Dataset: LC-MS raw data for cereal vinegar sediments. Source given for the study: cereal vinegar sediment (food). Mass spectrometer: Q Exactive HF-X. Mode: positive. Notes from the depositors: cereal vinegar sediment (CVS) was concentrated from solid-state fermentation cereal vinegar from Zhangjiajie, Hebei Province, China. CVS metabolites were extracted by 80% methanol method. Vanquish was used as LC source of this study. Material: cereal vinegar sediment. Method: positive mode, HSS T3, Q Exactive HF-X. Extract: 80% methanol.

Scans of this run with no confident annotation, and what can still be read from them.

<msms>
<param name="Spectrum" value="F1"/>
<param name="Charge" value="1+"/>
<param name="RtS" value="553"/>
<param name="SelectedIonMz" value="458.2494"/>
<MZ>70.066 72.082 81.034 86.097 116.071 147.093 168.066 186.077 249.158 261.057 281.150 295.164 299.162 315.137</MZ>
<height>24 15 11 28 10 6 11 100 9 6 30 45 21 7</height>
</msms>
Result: Small ions: 147.093 C9H11N2+, 116.071 C5H10NO2+, 86.097 C5H12N+, 81.034 C5H5O+, 72.082 C4H10N+, 70.066 C4H8N+. Often a marker: 86.097 (leucine or isoleucine immonium), 70.066 (proline immonium); isomers are possible. Candidate ion formulas, none certain: C21H36N3O8+ (77% of fragment height). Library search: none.

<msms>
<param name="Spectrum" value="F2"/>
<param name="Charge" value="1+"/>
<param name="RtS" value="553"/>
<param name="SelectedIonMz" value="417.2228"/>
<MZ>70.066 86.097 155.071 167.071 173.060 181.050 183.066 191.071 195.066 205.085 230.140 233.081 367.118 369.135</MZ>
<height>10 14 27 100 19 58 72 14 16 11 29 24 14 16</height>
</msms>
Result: Tentative composition C19H33N2O8+.
Fragment ions: 70.066 C4H8N+; 86.097 C5H12N+; 155.071 C8H11O3+; 167.071 C9H11O3+; 173.060 C11H9O2+; 181.050 C9H9O4+; 183.066 C9H11O4+; 191.071 C11H11O3+; 195.066 C10H11O4+; 230.140 C11H20NO4+

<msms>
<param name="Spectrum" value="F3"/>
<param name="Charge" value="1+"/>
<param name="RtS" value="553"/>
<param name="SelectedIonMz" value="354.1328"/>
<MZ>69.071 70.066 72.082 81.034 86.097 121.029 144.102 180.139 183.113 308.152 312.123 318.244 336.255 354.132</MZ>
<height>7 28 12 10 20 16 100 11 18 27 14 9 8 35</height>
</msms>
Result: Small ions: 144.102 C7H14NO2+, 86.097 C5H12N+, 81.034 C5H5O+, 70.066 C4H8N+. Often a marker: 86.097 (leucine or isoleucine immonium), 70.066 (proline immonium); isomers are possible. Candidate ion formulas, none certain: C20H20NO5+ (59% of fragment height); C12H24N3O7S+ (68% of fragment height). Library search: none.

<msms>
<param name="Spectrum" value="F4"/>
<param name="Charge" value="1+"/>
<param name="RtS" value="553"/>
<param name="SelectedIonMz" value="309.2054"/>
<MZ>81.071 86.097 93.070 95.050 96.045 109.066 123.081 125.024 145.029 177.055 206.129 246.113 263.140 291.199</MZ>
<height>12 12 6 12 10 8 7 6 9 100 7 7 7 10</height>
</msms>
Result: Small ions: 125.024 C6H5O3+, 123.081 C8H11O+, 109.066 C7H9O+, 96.045 C5H6NO+, 95.050 C6H7O+, 93.070 C7H9+, 86.097 C5H12N+, 81.071 C6H9+. No formula scored well. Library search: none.

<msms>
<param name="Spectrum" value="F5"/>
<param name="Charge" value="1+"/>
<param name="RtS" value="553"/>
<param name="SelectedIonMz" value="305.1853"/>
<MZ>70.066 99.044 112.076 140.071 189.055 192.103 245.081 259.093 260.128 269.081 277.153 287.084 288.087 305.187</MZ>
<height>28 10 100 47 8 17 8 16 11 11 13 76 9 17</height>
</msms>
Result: Tentative composition C17H25N2O3+. This ion alone may not settle the call.
Fragment ions: 70.066 C4H8N+; 99.044 C5H7O2+; 112.076 C6H10NO+; 140.071 C7H10NO2+; 189.055 C11H9O3+; 192.103 C11H14NO2+; 305.187 C17H25N2O3+ (precursor)

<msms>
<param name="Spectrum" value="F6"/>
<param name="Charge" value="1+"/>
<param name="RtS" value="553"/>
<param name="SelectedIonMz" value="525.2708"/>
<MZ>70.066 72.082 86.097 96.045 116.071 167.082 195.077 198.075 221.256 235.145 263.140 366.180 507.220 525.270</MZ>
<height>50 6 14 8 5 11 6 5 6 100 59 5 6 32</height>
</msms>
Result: Tentative composition C28H37N4O6+. Class: Carboxylic acids and derivatives.
Fragment ions: 70.066 C4H8N+; 72.082 C4H10N+; 86.097 C5H12N+; 96.045 C5H6NO+; 116.071 C5H10NO2+; 167.082 C8H11N2O2+; 195.077 C9H11N2O3+; 235.145 C13H19N2O2+; 263.140 C14H19N2O3+; 525.270 C28H37N4O6+ (precursor)

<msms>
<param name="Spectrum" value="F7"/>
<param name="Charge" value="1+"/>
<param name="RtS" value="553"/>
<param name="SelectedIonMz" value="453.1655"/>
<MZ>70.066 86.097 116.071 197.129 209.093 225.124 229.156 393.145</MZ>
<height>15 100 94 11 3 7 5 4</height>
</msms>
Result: Candidate ion formulas, none certain: C24H25N2O7+ (91% of fragment height). If right, neutral C24H24N2O7, [M+H]+. If C24H25N2O7+: peaks explained: 225.124 C11H17N2O3+, 197.129 C10H17N2O2+, 116.071 C5H10NO2+, 86.097 C5H12N+, 70.066 C4H8N+. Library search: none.

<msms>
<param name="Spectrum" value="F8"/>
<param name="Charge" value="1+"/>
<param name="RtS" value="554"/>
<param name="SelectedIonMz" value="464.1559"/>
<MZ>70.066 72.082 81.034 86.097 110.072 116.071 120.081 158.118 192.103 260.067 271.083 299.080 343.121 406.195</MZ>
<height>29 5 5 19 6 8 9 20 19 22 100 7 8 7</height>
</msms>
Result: Small ions: 158.118 C8H16NO2+, 120.081 C8H10N+, 116.071 C5H10NO2+, 110.072 C5H8N3+, 86.097 C5H12N+, 81.034 C5H5O+, 70.066 C4H8N+. Often a marker: 86.097 (leucine or isoleucine immonium), 70.066 (proline immonium); isomers are possible. No formula scored well. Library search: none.

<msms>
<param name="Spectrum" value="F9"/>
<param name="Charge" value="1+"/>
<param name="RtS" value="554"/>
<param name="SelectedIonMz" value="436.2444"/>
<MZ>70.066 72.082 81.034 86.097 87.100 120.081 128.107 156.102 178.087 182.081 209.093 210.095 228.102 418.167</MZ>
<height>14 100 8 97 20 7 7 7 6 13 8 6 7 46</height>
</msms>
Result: Tentative composition C22H34N3O6+. This ion alone may not settle the call.
Fragment ions: 70.066 C4H8N+; 72.082 C4H10N+; 81.034 C5H5O+; 86.097 C5H12N+; 120.081 C8H10N+; 128.107 C7H14NO+; 156.102 C8H14NO2+; 178.087 C10H12NO2+; 182.081 C9H12NO3+; 209.093 C10H13N2O3+; 228.102 C14H14NO2+

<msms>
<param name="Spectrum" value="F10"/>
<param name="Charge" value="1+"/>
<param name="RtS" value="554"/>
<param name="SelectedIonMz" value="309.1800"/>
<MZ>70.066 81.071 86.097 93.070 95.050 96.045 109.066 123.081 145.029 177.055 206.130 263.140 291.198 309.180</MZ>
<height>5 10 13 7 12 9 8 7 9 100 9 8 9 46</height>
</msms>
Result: Small ions: 123.081 C8H11O+, 109.066 C7H9O+, 96.045 C5H6NO+, 95.050 C6H7O+, 93.070 C7H9+, 86.097 C5H12N+, 81.071 C6H9+, 70.066 C4H8N+. Candidate ion formulas, none certain: C16H25N2O4+ (83% of fragment height). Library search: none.

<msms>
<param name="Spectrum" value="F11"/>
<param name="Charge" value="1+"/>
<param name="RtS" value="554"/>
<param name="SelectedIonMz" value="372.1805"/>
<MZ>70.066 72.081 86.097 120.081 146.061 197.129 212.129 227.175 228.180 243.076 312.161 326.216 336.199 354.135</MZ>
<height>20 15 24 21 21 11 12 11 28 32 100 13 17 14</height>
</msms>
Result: Losses from the precursor: C2H4O2 to 312.161. Small ions: 120.081 C8H10N+, 86.097 C5H12N+, 72.081 C4H10N+. Often a marker: 120.081 (phenylalanine immonium), 86.097 (leucine or isoleucine immonium); isomers are possible. No formula scored well. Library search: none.

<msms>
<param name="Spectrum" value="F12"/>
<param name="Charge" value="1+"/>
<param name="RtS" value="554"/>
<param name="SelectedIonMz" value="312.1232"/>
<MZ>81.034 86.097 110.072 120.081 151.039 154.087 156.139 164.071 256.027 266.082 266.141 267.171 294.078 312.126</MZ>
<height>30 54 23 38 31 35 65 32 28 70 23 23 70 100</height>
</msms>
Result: Tentative composition C18H18NO4+.
Fragment ions: 81.034 C5H5O+; 120.081 C8H10N+; 151.039 C8H7O3+; 154.087 C8H12NO2+; 164.071 C9H10NO2+; 266.082 C16H12NO3+; 312.126 C18H18NO4+ (precursor)

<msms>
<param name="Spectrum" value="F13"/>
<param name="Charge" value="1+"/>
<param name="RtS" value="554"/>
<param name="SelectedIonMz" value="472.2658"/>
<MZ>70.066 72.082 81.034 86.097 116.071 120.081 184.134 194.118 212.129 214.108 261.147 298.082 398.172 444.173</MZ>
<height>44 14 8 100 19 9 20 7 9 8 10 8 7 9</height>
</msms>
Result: Small ions: 120.081 C8H10N+, 116.071 C5H10NO2+, 86.097 C5H12N+, 72.082 C4H10N+, 70.066 C4H8N+. Often a marker: 86.097 (leucine or isoleucine immonium), 70.066 (proline immonium); isomers are possible. No formula scored well. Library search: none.

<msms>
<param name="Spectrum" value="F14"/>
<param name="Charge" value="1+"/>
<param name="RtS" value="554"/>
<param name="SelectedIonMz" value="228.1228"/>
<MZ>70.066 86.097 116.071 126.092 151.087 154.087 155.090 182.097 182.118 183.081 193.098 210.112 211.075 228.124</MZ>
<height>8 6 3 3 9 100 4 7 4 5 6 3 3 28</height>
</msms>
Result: Ion C11H18NO4+, likely [M+H]+ of C11H17NO4; structure open.
Fragment ions: 70.066 C4H8N+; 86.097 C5H12N+; 154.087 C8H12NO2+; 228.124 C11H18NO4+ (precursor)

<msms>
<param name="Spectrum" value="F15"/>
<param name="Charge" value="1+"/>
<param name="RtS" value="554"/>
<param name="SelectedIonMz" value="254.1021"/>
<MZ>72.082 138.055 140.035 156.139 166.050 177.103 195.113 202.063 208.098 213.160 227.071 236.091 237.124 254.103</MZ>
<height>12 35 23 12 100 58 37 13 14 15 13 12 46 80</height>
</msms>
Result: Ion C12H16NO5+, likely [M+H]+ of C12H15NO5; structure open.

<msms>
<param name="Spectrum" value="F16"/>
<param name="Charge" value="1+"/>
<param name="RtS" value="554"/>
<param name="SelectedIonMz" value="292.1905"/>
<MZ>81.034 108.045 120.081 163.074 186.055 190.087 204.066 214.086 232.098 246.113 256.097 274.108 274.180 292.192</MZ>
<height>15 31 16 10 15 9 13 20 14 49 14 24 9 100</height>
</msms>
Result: Tentative composition C17H26NO3+.

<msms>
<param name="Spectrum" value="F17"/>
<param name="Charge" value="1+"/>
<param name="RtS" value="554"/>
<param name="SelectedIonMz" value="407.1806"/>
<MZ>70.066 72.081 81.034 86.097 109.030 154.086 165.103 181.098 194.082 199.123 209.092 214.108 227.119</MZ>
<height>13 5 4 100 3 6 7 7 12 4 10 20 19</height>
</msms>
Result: Tentative composition C20H27N2O7+. This ion alone may not settle the call.
Fragment ions: 70.066 C4H8N+; 72.081 C4H10N+; 81.034 C5H5O+; 86.097 C5H12N+; 154.086 C8H12NO2+; 165.103 C9H13N2O+; 181.098 C9H13N2O2+; 194.082 C10H12NO3+; 209.092 C10H13N2O3+; 214.108 C10H16NO4+; 227.119 C14H15N2O+

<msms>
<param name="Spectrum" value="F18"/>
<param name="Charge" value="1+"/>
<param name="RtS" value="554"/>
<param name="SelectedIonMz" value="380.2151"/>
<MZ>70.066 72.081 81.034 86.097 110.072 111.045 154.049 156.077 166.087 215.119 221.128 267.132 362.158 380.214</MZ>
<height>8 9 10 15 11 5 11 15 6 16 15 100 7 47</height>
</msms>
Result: Small ions: 156.077 C6H10N3O2+, 111.045 C6H7O2+, 110.072 C5H8N3+, 86.097 C5H12N+, 81.034 C5H5O+, 72.081 C4H10N+, 70.066 C4H8N+. No formula scored well. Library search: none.

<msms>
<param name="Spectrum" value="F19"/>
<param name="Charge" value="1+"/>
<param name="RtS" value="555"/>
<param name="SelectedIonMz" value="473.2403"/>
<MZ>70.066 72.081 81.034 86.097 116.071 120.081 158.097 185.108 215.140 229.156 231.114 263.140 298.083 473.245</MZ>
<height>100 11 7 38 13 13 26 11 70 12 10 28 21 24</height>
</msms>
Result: Tentative composition C24H33N4O6+. This ion alone may not settle the call.
Fragment ions: 70.066 C4H8N+; 72.081 C4H10N+; 81.034 C5H5O+; 86.097 C5H12N+; 116.071 C5H10NO2+; 120.081 C8H10N+; 158.097 C11H12N+; 185.108 C12H13N2+; 215.140 C10H19N2O3+; 229.156 C11H21N2O3+; 231.114 C13H15N2O2+; 263.140 C14H19N2O3+; 298.083 C15H12N3O4+; 473.245 C24H33N4O6+ (precursor)

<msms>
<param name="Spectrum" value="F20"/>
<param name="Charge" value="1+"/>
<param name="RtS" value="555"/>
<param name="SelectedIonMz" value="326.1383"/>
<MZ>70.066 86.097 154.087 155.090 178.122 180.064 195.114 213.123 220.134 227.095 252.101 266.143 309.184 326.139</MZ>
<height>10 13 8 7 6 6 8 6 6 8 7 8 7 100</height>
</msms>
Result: Small ions: 154.087 C8H12NO2+, 86.097 C5H12N+, 70.066 C4H8N+. Often a marker: 86.097 (leucine or isoleucine immonium), 70.066 (proline immonium); isomers are possible. No formula scored well. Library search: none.

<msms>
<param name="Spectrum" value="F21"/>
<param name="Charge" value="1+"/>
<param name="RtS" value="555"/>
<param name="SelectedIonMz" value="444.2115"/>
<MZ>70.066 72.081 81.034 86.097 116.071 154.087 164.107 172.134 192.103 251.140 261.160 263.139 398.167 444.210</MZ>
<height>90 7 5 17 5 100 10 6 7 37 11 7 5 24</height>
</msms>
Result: Small ions: 172.134 C9H18NO2+, 154.087 C8H12NO2+, 86.097 C5H12N+, 81.034 C5H5O+, 72.081 C4H10N+, 70.066 C4H8N+. Often a marker: 86.097 (leucine or isoleucine immonium), 70.066 (proline immonium); isomers are possible. No formula scored well. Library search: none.

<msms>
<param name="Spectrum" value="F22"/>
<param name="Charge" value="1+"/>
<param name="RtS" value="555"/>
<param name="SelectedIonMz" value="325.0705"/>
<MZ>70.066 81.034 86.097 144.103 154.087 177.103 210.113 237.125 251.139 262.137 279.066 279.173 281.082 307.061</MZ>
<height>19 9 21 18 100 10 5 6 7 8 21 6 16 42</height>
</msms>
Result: Losses from the precursor: H2O to 307.061, CO2 to 281.082, CH2O2 to 279.066. Small ions: 154.087 C8H12NO2+, 144.103 C7H14NO2+, 86.097 C5H12N+, 81.034 C5H5O+. Often a marker: 86.097 (leucine or isoleucine immonium); isomers are possible. Candidate ion formulas, none certain: C10H17N2O8S+ (72% of fragment height). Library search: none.

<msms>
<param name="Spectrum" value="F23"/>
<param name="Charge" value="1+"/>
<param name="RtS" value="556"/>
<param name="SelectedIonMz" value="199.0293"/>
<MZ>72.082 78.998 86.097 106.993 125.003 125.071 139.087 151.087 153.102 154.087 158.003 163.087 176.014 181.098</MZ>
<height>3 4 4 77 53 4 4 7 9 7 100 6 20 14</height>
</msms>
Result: No formula scored well. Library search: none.

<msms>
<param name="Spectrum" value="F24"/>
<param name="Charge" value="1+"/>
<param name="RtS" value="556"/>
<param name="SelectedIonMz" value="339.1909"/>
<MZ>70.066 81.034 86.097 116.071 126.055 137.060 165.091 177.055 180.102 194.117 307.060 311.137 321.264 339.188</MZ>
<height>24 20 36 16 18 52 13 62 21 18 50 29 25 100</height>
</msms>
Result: Small ions: 126.055 C6H8NO2+, 116.071 C5H10NO2+, 86.097 C5H12N+, 81.034 C5H5O+, 70.066 C4H8N+. Often a marker: 86.097 (leucine or isoleucine immonium), 70.066 (proline immonium); isomers are possible. No formula scored well. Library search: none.

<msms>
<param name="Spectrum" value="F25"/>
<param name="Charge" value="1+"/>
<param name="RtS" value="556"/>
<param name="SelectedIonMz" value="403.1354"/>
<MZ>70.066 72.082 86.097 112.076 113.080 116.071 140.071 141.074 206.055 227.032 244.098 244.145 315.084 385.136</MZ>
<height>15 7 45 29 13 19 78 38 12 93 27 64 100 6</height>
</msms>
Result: Small ions: 140.071 C7H10NO2+, 116.071 C5H10NO2+, 112.076 C6H10NO+, 86.097 C5H12N+, 72.082 C4H10N+. Often a marker: 86.097 (leucine or isoleucine immonium); isomers are possible. No formula scored well. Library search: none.

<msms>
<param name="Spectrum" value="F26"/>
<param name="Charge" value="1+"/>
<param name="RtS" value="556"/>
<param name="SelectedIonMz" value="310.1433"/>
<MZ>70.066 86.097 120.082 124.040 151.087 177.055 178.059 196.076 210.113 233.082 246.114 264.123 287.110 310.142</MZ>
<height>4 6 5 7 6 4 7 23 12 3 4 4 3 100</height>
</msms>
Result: Candidate ion formulas, none certain: C19H20NO3+ (65% of fragment height). If right, neutral C19H19NO3, [M+H]+. If C19H20NO3+: fragments: 246.114 C14H16NO3+, 210.113 C11H16NO3+, 196.076 C13H10NO+, 177.055 C10H9O3+, 124.040 C6H6NO2+, 120.082 C8H10N+, 86.097 C5H12N+, 70.066 C4H8N+. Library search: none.

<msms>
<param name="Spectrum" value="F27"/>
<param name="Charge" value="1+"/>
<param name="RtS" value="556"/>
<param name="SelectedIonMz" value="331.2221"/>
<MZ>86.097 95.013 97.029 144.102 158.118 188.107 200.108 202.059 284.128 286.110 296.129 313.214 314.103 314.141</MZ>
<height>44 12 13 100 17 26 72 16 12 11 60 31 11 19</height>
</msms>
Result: Tentative composition C16H31N2O5+. This scan alone may not settle the call.
Fragment ions: 86.097 C5H12N+; 95.013 C5H3O2+; 97.029 C5H5O2+; 144.102 C7H14NO2+; 158.118 C8H16NO2+; 200.108 C13H14NO+; 313.214 C16H29N2O4+

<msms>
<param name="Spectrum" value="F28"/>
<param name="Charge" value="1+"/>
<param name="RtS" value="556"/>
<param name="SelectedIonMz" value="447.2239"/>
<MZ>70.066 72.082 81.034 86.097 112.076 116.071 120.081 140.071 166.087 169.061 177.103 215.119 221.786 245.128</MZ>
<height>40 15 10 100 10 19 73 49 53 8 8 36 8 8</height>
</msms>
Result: Tentative composition C22H31N4O6+. The call may need more than this one scan.
Fragment ions: 70.066 C4H8N+; 72.082 C4H10N+; 81.034 C5H5O+; 86.097 C5H12N+; 112.076 C6H10NO+; 116.071 C5H10NO2+; 120.081 C8H10N+; 140.071 C7H10NO2+; 166.087 C9H12NO2+; 169.061 C7H9N2O3+; 177.103 C10H13N2O+; 215.119 C13H15N2O+

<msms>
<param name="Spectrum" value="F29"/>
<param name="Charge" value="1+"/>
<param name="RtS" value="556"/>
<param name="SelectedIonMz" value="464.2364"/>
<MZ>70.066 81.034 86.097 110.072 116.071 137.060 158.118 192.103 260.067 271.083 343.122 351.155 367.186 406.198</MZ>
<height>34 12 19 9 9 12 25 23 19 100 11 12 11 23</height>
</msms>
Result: Small ions: 158.118 C8H16NO2+, 116.071 C5H10NO2+, 86.097 C5H12N+, 81.034 C5H5O+, 70.066 C4H8N+. Often a marker: 86.097 (leucine or isoleucine immonium), 70.066 (proline immonium); isomers are possible. No formula scored well. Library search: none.
